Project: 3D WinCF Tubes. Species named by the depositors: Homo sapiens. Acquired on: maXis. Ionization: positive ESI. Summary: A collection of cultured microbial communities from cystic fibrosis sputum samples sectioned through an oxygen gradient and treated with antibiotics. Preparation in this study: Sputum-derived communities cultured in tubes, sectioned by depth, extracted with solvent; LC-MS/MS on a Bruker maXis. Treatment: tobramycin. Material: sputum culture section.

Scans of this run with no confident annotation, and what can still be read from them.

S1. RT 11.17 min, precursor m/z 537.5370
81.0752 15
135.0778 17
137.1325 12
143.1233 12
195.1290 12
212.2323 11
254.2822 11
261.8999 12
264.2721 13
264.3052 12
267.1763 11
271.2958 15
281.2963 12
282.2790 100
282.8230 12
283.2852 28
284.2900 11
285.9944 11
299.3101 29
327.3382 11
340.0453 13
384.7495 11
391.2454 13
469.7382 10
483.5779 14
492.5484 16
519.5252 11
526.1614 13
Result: Ion formula probably C34H69N2O2+. A better scan would help confirm this.

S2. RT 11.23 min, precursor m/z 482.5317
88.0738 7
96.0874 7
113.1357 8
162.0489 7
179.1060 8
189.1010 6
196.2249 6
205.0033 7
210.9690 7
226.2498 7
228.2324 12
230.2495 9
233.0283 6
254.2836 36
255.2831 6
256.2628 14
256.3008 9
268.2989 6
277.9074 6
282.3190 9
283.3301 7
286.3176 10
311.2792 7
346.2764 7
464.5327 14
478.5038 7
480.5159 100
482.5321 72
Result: Composition C32H68NO+; not identified further. A better scan would help confirm this.

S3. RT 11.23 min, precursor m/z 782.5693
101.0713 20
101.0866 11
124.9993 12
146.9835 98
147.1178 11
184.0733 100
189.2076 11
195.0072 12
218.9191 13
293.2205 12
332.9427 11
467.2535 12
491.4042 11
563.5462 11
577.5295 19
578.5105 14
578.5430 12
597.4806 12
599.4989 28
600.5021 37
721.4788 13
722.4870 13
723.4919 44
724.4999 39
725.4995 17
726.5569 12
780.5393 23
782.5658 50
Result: Likely the lipid PC 36:4 (C44H80NO8P, [M+H]+). Confidence 0.75.
Peaks: m/z 124.9993 C2H6O4P+; m/z 146.9835 C4H4O4P+; m/z 293.2205 C15H34O3P+; m/z 467.2535 C25H40O6P+; m/z 491.4042 C31H55O4+; m/z 578.5105 C36H68NO4+; m/z 599.4989 C39H67O4+; m/z 723.4919 C41H72O8P+; m/z 782.5658 precursor

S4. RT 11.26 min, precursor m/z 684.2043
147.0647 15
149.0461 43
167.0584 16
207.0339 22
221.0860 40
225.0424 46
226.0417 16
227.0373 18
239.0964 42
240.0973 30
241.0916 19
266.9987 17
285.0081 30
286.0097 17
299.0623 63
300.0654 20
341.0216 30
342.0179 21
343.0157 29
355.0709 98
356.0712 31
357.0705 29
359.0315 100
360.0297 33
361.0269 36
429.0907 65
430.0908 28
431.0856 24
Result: Likely siloxane background ion. Confidence 0.95.

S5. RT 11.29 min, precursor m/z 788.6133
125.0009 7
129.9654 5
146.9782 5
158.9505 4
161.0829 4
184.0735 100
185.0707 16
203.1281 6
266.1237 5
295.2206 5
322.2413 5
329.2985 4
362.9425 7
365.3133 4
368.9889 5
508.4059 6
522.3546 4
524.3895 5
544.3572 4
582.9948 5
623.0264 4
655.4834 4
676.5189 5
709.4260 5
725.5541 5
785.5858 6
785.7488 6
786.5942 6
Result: Likely formula C44H86NO8P ([M+H]+, ion C44H87NO8P+). Class: Glycerophospholipids. Confidence 0.93.
Peaks: m/z 203.1281 C10H19O4+; m/z 522.3546 C26H53NO7P+

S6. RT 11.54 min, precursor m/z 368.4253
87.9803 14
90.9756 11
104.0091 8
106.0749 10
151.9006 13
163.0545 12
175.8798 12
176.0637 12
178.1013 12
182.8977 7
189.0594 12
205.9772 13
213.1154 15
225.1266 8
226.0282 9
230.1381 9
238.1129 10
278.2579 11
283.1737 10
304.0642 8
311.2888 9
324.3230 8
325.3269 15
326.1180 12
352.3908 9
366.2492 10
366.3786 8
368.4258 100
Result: Ion formula probably C25H54N+. A better scan would help confirm this. Much of the strong signal is not assigned to this ion.

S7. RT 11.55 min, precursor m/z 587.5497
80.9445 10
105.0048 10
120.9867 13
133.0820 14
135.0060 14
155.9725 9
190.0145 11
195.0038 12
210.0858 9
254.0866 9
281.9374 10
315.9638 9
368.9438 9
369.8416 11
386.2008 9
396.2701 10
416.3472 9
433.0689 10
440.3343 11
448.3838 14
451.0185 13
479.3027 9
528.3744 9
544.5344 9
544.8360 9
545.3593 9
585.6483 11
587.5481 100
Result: Composition C36H72N2NaO2+; not identified further. This ion alone may not settle the call.

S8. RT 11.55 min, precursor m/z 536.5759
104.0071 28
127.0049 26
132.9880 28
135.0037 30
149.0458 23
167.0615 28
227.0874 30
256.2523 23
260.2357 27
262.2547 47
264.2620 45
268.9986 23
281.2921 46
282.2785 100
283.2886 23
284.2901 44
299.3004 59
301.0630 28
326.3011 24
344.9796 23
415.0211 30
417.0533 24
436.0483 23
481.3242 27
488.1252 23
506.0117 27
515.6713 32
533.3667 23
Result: Ion formula probably C36H74NO+.

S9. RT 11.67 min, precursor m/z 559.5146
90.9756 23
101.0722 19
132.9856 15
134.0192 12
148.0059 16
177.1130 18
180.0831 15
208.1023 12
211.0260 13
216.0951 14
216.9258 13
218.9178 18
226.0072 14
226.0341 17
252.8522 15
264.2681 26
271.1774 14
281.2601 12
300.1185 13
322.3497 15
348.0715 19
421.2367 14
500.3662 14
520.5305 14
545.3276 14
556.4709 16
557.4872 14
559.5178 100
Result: Ion formula probably C34H68N2NaO2+. This ion alone may not settle the call. Much of the strong signal is not assigned to this ion.

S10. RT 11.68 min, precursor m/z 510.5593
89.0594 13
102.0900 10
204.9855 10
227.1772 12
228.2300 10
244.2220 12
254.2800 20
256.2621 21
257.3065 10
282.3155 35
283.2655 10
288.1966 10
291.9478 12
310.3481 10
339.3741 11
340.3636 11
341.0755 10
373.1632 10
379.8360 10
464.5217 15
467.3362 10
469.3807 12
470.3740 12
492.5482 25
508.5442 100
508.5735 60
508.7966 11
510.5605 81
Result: Ion formula probably C34H72NO+.

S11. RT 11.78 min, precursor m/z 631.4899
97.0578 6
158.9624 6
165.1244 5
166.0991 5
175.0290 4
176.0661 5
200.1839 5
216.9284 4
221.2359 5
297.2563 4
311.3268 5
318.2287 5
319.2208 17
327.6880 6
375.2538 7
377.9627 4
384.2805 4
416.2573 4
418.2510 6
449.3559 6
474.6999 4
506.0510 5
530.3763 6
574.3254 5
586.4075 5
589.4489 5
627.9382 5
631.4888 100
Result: Ion formula probably C39H67O6+. A better scan would help confirm this.

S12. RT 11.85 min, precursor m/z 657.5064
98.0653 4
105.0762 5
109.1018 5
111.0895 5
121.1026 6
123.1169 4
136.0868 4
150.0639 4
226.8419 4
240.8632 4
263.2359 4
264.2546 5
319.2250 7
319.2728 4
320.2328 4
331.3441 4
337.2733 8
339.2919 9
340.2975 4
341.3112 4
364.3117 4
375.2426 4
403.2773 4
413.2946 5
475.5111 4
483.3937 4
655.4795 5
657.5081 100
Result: Ion formula probably C39H70NaO6+. This ion alone may not settle the call.

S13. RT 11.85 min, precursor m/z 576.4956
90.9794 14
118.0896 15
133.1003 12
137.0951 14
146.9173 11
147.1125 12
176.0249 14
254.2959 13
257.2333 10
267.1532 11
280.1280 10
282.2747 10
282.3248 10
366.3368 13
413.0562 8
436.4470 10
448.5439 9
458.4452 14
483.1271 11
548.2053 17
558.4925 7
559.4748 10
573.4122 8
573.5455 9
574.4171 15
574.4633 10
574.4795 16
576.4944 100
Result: Ion formula probably C34H67NNaO4+. This ion alone may not settle the call.

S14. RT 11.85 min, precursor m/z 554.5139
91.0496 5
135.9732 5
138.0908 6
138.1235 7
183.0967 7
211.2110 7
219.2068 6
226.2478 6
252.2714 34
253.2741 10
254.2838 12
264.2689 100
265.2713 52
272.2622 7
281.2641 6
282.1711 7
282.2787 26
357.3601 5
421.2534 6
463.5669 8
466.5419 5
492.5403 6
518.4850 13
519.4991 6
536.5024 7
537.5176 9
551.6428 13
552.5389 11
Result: Likely the lipid Cer 34:1;O3 (C34H67NO4, [M+H]+). Confidence 0.75.
Peaks: m/z 138.0908 C8H12NO+; m/z 254.2838 C17H36N+; m/z 264.2689 C18H34N+; m/z 282.2787 C18H36NO+; m/z 536.5024 C34H66NO3+

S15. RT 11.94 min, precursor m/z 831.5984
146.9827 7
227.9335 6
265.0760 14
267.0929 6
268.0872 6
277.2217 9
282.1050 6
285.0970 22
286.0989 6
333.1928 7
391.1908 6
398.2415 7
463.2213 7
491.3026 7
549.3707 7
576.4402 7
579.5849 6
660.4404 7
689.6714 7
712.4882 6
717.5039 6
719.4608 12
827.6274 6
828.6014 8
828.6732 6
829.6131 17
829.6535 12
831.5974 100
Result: Ion formula probably C48H84N2O7P+. This ion alone may not settle the call. Confidence 0.50.
Peaks: m/z 146.9827 C4H4O4P+; m/z 463.2213 C25H36O6P+; m/z 549.3707 C32H54O5P+; m/z 660.4404 C38H63NO6P+; m/z 831.5974 precursor

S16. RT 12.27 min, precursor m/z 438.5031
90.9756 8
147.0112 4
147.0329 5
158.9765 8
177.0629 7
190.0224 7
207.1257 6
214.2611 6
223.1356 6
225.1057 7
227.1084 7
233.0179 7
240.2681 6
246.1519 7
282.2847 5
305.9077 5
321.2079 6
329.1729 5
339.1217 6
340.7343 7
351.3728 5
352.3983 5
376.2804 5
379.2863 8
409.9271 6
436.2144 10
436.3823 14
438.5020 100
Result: Ion formula probably C30H64N+.

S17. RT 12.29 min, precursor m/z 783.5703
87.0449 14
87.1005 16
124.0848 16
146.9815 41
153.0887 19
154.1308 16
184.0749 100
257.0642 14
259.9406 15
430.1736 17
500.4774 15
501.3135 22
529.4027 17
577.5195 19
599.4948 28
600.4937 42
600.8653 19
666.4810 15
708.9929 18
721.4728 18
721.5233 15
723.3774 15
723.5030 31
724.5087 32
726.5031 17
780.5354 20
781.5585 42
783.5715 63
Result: Ion formula probably C44H81NO8P+. The selected precursor is its M+1 isotope peak.

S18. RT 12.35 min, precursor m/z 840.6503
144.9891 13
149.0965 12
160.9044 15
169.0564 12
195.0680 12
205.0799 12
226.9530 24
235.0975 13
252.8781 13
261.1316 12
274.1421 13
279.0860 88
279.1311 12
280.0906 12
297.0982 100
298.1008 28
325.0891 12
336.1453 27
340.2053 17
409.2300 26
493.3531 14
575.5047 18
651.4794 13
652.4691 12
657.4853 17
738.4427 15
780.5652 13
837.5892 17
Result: Ion formula probably C48H90NO10+. A better scan would help confirm this. Confidence 0.70.
Peaks: m/z 149.0965 C10H13O+; m/z 235.0975 C13H15O4+; m/z 261.1316 C12H21O6+; m/z 274.1421 C16H20NO3+; m/z 279.0860 C14H15O6+; m/z 325.0891 C15H17O8+; m/z 336.1453 C17H22NO6+; m/z 340.2053 C25H26N+; m/z 493.3531 C29H49O6+; m/z 575.5047 C37H67O4+; m/z 651.4794 C38H67O8+

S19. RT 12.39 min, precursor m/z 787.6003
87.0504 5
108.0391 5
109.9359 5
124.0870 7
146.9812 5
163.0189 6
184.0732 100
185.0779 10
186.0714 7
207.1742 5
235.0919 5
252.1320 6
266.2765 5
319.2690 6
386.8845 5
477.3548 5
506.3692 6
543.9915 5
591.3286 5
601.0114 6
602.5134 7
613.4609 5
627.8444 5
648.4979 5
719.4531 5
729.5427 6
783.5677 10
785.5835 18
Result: Ion formula probably C43H84N2O8P+. A better scan would help confirm this. Confidence 0.68.
Peaks: m/z 207.1742 C14H23O+; m/z 602.5134 C38H68NO4+; m/z 648.4979 C35H71NO7P+; m/z 729.5427 C41H78O8P+
